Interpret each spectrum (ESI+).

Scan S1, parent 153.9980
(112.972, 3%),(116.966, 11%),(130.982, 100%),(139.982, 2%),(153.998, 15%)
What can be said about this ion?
Reads as inorganic or metal-containing ion. Observed at 20 s.

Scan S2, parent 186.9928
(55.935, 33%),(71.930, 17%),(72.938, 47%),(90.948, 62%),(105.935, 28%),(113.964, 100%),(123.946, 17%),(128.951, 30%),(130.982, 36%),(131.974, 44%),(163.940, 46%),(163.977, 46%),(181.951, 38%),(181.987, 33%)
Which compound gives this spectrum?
Reads as inorganic or metal-containing ion. Observed at 20 s.

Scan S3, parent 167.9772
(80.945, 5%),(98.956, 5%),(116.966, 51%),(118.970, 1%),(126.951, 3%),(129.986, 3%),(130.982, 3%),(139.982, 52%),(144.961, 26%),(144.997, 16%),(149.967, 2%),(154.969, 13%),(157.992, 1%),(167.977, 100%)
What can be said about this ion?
Reads as inorganic or metal-containing ion. Observed at 20 s.

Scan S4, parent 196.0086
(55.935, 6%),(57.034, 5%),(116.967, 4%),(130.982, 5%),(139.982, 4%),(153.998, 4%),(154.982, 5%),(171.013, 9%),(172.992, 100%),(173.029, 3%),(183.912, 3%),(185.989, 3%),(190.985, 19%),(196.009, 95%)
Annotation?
Reads as inorganic or metal-containing ion. Observed at 20 s.

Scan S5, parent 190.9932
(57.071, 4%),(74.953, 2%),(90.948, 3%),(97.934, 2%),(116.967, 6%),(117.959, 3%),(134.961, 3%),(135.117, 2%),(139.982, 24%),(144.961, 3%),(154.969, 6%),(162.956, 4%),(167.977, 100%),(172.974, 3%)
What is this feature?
Reads as inorganic or metal-containing ion. Observed at 21 s.

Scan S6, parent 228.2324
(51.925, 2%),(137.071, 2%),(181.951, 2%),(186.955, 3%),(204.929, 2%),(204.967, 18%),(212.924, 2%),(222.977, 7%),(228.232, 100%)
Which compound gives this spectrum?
Best ion formula, uncertain: C14H30NO+. This scan alone may not settle the call. Observed at 21 s.

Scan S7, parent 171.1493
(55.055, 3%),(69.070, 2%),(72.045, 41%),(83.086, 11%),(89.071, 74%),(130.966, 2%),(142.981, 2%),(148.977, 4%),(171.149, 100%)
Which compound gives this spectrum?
Ion C9H19N2O+, likely [M+H]+ of C9H18N2O; structure open. Observed at 21 s.
Ranked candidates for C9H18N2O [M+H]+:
- 3-Cyclohexyl-1,1-dimethylurea, CN(C)C(=O)NC1CCCCC1 0.14
- not listed 0.86
Peak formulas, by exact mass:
- 72.045 C3H6NO+ (C6H13N lost)
- 83.086 C6H11+ (C3H8N2O lost)
- 89.071 C3H9N2O+ (C6H10 lost)
- 171.149 precursor

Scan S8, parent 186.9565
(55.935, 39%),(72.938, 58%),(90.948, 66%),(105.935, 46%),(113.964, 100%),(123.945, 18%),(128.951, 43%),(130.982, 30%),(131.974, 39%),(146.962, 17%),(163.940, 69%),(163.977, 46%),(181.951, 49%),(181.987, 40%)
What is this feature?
Reads as inorganic or metal-containing ion. Observed at 22 s.

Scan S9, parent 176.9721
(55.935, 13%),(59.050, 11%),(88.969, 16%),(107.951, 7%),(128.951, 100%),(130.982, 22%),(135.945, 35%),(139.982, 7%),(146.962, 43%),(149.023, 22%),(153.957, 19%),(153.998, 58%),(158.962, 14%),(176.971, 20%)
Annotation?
Reads as inorganic or metal-containing ion. Observed at 26 s.

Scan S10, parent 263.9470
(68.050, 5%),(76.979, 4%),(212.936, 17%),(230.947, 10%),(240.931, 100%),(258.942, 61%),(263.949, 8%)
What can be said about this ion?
Reads as inorganic or metal-containing ion. Observed at 32 s.

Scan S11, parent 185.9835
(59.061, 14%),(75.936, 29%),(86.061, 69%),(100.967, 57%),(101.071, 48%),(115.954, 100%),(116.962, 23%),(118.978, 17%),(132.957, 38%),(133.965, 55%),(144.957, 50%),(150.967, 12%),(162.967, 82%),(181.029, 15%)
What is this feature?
Reads as inorganic or metal-containing ion. Observed at 32 s.

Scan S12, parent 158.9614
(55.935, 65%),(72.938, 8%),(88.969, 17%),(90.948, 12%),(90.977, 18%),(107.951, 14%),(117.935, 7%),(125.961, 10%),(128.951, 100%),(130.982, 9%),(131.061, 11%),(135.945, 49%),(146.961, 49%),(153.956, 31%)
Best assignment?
Reads as inorganic or metal-containing ion. Observed at 33 s.

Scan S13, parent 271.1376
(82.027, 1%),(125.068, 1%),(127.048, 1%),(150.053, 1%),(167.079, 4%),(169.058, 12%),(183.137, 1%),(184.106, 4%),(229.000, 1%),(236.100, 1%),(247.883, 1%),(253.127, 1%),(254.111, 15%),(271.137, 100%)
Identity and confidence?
Likely Negamycin, CN(CC(=O)O)NC(=O)CC(N)CC(O)CN (C9H20N4O4, [M+Na]+). Class: Carboxylic acids and derivatives. Observed at 33 s.
Ranked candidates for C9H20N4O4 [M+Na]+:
- Negamycin, CN(CC(=O)O)NC(=O)CC(N)CC(O)CN 0.75
- not listed 0.25
Peak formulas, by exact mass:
- 82.027 C2H5NNaO+
- 125.068 C4H10N2NaO+
- 127.048 C3H8N2NaO2+
- 167.079 C6H12N2NaO2+
- 169.058 C5H10N2NaO3+
- 184.106 C6H15N3NaO2+ (C3H5NO2 lost)
- 253.127 C9H18N4NaO3+ (H2O lost)
- 254.111 C9H17N3NaO4+ (NH3 lost)
- 271.137 precursor

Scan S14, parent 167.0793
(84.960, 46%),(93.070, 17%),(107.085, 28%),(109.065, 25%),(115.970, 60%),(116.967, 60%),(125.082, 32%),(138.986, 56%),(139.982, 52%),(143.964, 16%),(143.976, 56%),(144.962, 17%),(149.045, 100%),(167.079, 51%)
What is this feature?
No annotation. Observed at 34 s.

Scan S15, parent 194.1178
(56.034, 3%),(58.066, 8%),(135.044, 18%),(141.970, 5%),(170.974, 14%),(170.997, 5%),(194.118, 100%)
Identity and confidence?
Composition C11H16NO2+; not identified further. This scan alone may not settle the call. Observed at 34 s.

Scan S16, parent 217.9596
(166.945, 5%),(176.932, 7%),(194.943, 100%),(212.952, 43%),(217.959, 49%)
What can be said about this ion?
Reads as inorganic or metal-containing ion. Observed at 34 s.

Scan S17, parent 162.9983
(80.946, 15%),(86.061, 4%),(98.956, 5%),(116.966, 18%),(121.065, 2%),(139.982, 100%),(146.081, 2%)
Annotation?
Reads as inorganic or metal-containing ion. Observed at 35 s.

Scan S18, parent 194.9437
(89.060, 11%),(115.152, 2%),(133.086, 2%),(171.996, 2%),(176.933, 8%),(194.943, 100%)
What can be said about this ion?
Losses from the precursor: H2O to 176.933. Observed at 35 s.

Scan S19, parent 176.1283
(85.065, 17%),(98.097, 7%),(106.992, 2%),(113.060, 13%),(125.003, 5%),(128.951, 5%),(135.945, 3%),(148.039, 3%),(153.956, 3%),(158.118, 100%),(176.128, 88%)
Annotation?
Ion C8H18NO3+, likely [M+H]+ of C8H17NO3; structure open. Observed at 36 s.
Peak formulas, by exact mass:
- 85.065 C5H9O+ (C3H9NO2 lost)
- 98.097 C6H12N+ (C2H6O3 lost)
- 113.060 C6H9O2+ (C2H9NO lost)
- 158.118 C8H16NO2+ (H2O lost)
- 176.128 precursor

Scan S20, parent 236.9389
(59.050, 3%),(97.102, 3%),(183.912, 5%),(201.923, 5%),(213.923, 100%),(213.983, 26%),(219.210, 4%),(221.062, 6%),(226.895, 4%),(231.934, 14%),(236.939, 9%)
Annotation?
Reads as inorganic or metal-containing ion. Observed at 37 s.

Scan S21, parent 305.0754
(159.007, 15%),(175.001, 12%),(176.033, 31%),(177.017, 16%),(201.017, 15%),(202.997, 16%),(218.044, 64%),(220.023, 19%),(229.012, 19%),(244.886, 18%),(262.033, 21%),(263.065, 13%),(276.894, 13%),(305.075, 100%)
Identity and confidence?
Formula candidates: C8H22N2O4PS2+ (score 0.20, explains 64%). Losses from the precursor: C2H2O to 263.065, C5H7NO3 to 176.033. Observed at 39 s.

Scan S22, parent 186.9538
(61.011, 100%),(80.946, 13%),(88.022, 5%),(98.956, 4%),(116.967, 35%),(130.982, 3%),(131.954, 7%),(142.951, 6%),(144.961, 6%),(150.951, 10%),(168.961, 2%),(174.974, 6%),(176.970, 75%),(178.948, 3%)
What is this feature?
Reads as inorganic or metal-containing ion. Observed at 40 s.

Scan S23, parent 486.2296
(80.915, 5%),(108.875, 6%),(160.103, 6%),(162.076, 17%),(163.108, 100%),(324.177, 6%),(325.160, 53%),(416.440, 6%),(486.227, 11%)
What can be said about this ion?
[M+H]+ of C18H35N3O12; a weak lead is 3''-deamino-3''-hydroxykanamycin C, NC1CC(N)C(OC2OC(CO)C(O)C(O)C2O)C(O)C1OC1OC(CO)C(O)C(O)C1N or something close to it. Class: Organooxygen compounds. Observed at 40 s.
Ranked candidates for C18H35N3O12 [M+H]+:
- NCC1OC(OC2C(N)CC(N)C(OC3OC(CO)C(O)C(O)C3O)C2O)C(O)C(O)C1O 0.13
- kanamycin X, NC1CC(N)C(OC2OC(CO)C(O)C(O)C2O)C(O)C1OC1OC(CO)C(O)C(N)C1O 0.13
- 3''-deamino-3''-hydroxykanamycin C, NC1CC(N)C(OC2OC(CO)C(O)C(O)C2O)C(O)C1OC1OC(CO)C(O)C(O)C1N 0.04
- not listed 0.70
Peak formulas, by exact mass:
- 162.076 C6H12NO4+
- 163.108 C6H15N2O3+
- 324.177 C12H26N3O7+
- 325.160 C12H25N2O8+
- 486.227 precursor

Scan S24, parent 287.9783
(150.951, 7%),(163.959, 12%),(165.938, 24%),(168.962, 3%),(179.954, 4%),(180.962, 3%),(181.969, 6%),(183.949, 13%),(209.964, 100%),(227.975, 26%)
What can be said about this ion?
Reads as inorganic or metal-containing ion. Observed at 40 s.

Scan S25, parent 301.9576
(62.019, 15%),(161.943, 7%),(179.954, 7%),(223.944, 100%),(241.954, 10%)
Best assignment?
Reads as inorganic or metal-containing ion. Observed at 41 s.

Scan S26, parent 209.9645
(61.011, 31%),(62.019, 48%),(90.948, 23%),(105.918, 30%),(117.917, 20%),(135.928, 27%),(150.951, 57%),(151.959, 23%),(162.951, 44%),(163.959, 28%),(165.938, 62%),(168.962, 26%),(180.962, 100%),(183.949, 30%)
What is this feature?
Reads as inorganic or metal-containing ion. Observed at 41 s.

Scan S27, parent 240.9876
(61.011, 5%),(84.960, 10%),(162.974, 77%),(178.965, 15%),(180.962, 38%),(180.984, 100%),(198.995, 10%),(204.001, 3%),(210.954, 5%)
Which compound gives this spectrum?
Reads as inorganic or metal-containing ion. Observed at 41 s.

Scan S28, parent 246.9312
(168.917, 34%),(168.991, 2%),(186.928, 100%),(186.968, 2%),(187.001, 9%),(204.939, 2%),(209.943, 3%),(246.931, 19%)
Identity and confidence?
Reads as inorganic or metal-containing ion. Observed at 41 s.

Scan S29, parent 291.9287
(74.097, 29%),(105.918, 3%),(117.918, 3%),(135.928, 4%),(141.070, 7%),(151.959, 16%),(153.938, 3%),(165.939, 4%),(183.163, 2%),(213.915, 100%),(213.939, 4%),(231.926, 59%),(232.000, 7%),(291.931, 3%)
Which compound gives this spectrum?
Reads as inorganic or metal-containing ion. Observed at 41 s.

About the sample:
Acquired on: Q Exactive HF
Preparation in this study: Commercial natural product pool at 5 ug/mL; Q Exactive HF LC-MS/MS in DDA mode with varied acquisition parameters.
Method: DDA, NCE 20
Dose: 5 ug/mL
Material: commercial natural products pool
Project: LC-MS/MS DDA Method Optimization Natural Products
Tags: Natural compounds, Parameters, DDA
